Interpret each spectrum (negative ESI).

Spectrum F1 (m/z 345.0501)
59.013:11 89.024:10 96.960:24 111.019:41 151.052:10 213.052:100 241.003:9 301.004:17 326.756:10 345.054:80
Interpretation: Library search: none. No confident formula. The spectrum may be mixed. RT 4.7 min. Energy setting: 40.

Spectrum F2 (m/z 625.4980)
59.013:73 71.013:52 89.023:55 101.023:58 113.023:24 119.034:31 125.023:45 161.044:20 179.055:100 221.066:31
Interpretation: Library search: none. No confident formula. The spectrum may be mixed. RT 4.8 min. Energy setting: 40.

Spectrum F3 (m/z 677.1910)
71.013:16[C3H3O2-] 125.025:10 153.017:15[C7H5O4-] 165.018:10[C8H5O4-] 214.169:100 243.049:33[C10H11O7-] 300.971:12 301.011:16 508.118:10 677.193:17[C26H38NaO19- precursor]
Interpretation: Best ion formula, uncertain: C26H38NaO19-. Another ion of the same compound would help confirm this. Confidence 0.81. RT 4.8 min. Energy setting: 40.

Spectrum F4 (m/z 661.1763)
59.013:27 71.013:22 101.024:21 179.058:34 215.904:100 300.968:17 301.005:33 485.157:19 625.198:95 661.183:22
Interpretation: The ion is C25H38ClO18-. Another ion of the same compound would help confirm this. RT 4.7 min. Energy setting: 40.

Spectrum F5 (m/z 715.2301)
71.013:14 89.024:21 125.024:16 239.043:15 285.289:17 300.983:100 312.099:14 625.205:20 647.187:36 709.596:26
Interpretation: Best ion formula, uncertain: C28H43O21-. Another ion of the same compound would help confirm this. RT 4.8 min. Energy setting: 40.

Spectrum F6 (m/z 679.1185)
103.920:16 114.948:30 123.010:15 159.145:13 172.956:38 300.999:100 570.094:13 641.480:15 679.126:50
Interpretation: Reads as inorganic or metal-containing ion. A better scan would help confirm this. Confidence 0.78. RT 4.7 min. Energy setting: 40.

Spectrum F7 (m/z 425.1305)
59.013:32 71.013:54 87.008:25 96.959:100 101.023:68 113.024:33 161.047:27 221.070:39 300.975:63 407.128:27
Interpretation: Best ion formula, uncertain: C16H25O13-. Another ion of the same compound would help confirm this. RT 4.8 min. Energy setting: 40.

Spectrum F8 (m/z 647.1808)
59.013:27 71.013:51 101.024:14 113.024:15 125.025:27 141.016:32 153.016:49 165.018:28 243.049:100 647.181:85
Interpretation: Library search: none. No confident formula. RT 4.8 min. Energy setting: 40.

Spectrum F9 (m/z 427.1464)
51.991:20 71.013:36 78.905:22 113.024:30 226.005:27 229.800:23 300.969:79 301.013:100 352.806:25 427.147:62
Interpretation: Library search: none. No confident formula. RT 4.7 min. Energy setting: 40.

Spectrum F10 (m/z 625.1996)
59.013:64[C2H3O2-] 71.013:55[C3H3O2-] 89.023:61[C3H5O3-] 101.023:52[C4H5O3-] 119.034:30[C4H7O4-] 125.023:37[C6H5O3-] 179.056:100[C6H11O6-] 214.056:76 221.067:24 625.199:47[C25H37O18- precursor]
Interpretation: The ion is C25H37O18-. Confidence 0.95. RT 4.7 min. Energy setting: 40.

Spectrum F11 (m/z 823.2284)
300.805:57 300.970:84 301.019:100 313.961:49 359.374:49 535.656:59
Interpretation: Best ion formula, uncertain: C31H48ClO23-. Another ion of the same compound would help confirm this. RT 4.7 min. Energy setting: 40.

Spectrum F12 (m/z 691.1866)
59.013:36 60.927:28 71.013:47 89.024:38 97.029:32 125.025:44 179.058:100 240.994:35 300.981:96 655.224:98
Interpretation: Best ion formula, uncertain: C26H40ClO19-. Another ion of the same compound would help confirm this. RT 4.8 min. Energy setting: 40.

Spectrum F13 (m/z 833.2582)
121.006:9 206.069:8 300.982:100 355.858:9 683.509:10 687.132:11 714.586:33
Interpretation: Best ion formula, uncertain: C32H49O25-. Another ion of the same compound would help confirm this. Confidence 0.82. RT 4.8 min. Energy setting: 40.

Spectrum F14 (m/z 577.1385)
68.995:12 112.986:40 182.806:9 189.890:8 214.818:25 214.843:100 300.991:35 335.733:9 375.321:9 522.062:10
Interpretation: The ion is C21H28F3O15-. Another ion of the same compound would help confirm this. Some main peaks are unassigned, so the spectrum may be mixed. RT 4.7 min. Energy setting: 40.

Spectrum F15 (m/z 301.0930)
123.008:100 138.031:91[C7H6O3-•] 139.040:27 174.985:9 181.051:10 210.919:9
Interpretation: [M-H]- of C13H18O8; a weak lead is Tachioside, COc1cc(OC2OC(CO)C(O)C(O)C2O)ccc1O or something close to it. Confidence 0.51. RT 4.7 min. Energy setting: 40.
Structure candidates for C13H18O8 [M-H]-, most likely first: Tachioside, COc1cc(OC2OC(CO)C(O)C(O)C2O)ccc1O, p=18%; Methoxybenzenediol + O-Hex, COc1cc(O)ccc1OC1OC(CO)C(O)C(O)C1O, p=5%; not listed, p=77%

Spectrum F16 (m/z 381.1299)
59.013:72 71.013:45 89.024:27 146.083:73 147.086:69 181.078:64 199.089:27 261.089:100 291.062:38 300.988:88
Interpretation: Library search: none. No confident formula. The spectrum may be mixed. RT 4.8 min. Energy setting: 40.

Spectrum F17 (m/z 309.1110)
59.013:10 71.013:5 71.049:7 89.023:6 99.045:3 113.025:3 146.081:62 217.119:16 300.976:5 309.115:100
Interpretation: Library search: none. No confident formula. RT 4.8 min. Energy setting: 40.

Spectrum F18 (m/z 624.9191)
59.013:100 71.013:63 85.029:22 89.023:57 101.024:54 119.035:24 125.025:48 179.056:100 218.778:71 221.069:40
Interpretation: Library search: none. No confident formula. The spectrum may be mixed. RT 4.8 min. Energy setting: 40.

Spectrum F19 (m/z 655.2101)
59.013:69[C2H3O2-] 71.013:50[C3H3O2-] 89.023:71[C3H5O3-] 101.023:69[C4H5O3-] 125.024:47[C6H5O3-] 179.056:100 214.869:98 221.069:28 300.989:26[C3H9O16-] 655.218:27
Interpretation: Best ion formula, uncertain: C26H39O19-. Confidence 0.83. RT 4.8 min. Energy setting: 40.

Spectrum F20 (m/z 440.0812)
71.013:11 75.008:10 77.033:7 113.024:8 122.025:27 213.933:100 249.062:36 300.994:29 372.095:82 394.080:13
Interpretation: The ion is C16H19NNaO12-. Another ion of the same compound would help confirm this. RT 4.8 min. Energy setting: 40.

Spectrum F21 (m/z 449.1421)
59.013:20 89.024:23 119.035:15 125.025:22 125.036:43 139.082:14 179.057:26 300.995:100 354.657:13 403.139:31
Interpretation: The ion is C16H30ClO12-. Another ion of the same compound would help confirm this. RT 4.8 min. Energy setting: 40.

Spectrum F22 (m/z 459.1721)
71.013:22[C3H3O2-] 101.024:23[C4H5O3-] 161.046:16 179.057:13 205.050:12[C11H9O4-] 218.121:14 300.973:55 301.016:35 394.975:14 413.165:100[C16H29O12- loss of CH2O2]
Interpretation: Best ion formula, uncertain: C17H31O14-. Confidence 0.60. RT 4.7 min. Energy setting: 40.

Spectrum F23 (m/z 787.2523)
59.013:59[C2H3O2-] 71.013:74[C3H3O2-] 89.023:36[C3H5O3-] 101.024:59[C4H5O3-] 113.024:57[C5H5O3-] 125.024:50[C6H5O3-] 161.046:36 300.976:100 383.120:42 709.958:40
Interpretation: Best ion formula, uncertain: C31H47O23-. A better scan would help confirm this. Confidence 0.83. RT 4.8 min. Energy setting: 40.

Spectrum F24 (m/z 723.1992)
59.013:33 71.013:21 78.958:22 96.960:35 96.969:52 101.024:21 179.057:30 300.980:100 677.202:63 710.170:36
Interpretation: Best ion formula, uncertain: C27H40NaO21-. Another ion of the same compound would help confirm this. RT 4.8 min. Energy setting: 40.

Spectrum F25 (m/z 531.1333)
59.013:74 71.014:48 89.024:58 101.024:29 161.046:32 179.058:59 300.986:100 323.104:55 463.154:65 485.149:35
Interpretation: The ion is C20H26F3O13-. Another ion of the same compound would help confirm this. RT 4.8 min. Energy setting: 40.

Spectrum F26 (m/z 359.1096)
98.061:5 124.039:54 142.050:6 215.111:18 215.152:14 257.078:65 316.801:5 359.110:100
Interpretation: Best ion formula, uncertain: C13H24ClO9-. Another ion of the same compound would help confirm this. RT 4.8 min. Energy setting: 40.

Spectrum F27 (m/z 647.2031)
59.013:28[C2H3O2-] 71.013:66[C3H3O2-] 101.024:21[C4H5O3-] 113.023:19[C5H5O3-] 125.023:27[C6H5O3-] 141.016:29 153.016:45 165.016:26 243.049:100[C10H11O7-] 300.978:19
Interpretation: Best ion formula, uncertain: C24H39O20-. Confidence 0.67. The spectrum may be mixed. RT 4.8 min. Energy setting: 40.

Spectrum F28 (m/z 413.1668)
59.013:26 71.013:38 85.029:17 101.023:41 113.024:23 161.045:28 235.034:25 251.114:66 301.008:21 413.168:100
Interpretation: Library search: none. Ranked ion formulas (unconfirmed): C17H25N4O8- (81% of fragment height). RT 4.8 min. Energy setting: 40.

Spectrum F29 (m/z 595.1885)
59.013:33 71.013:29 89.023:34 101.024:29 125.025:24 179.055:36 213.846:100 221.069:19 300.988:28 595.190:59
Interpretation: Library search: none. No confident formula. RT 4.8 min. Energy setting: 40.

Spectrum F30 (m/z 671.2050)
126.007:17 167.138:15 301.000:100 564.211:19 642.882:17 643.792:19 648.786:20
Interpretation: The ion is C26H39O20-. Another ion of the same compound would help confirm this. RT 4.8 min. Energy setting: 40.

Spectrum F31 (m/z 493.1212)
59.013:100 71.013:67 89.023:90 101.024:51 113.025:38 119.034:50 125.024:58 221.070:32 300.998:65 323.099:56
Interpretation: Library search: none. No confident formula. The spectrum may be mixed. RT 4.8 min. Energy setting: 40.

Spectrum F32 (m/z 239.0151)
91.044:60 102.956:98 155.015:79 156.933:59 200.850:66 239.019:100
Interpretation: Reads as inorganic or metal-containing ion. Confidence 0.65. The spectrum may be mixed. RT 4.7 min. Energy setting: 40.

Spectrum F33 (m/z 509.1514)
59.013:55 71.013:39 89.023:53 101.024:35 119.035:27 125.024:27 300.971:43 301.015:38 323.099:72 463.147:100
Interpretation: Best ion formula, uncertain: C20H29O15-. Another ion of the same compound would help confirm this. RT 4.8 min. Energy setting: 40.

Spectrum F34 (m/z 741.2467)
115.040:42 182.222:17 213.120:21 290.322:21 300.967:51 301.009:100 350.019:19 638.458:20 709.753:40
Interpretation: Best ion formula, uncertain: C30H45O21-. Another ion of the same compound would help confirm this. Some main peaks are unassigned, so the spectrum may be mixed. The spectrum may be mixed. RT 4.8 min. Energy setting: 40.

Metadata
Source: Triticum aestivum
Instrument: Thermo Q Exactive HF-X Orbitrap
Preparation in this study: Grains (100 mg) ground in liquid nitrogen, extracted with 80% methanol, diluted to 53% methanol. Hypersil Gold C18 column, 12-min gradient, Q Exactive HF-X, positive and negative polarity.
Method: negative polarity, C18
Material: grain
Extract: 80% methanol
Strain: Zhengmai 7698
This injection: cultivar: ZM7698
Title: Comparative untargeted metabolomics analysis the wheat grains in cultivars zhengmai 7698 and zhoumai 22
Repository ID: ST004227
